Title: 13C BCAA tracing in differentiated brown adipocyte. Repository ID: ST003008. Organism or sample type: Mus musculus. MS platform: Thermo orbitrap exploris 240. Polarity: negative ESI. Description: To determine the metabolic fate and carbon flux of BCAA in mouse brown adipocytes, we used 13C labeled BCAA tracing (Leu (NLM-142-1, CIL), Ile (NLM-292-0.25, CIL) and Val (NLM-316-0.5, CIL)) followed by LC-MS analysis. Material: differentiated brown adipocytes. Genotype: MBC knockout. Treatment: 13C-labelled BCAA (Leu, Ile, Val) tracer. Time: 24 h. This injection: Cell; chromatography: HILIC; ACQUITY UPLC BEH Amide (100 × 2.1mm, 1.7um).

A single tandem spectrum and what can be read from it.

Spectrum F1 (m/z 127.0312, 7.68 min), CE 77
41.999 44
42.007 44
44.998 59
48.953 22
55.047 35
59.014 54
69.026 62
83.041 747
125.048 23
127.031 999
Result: Mass differences fit CO2 to 83.041.
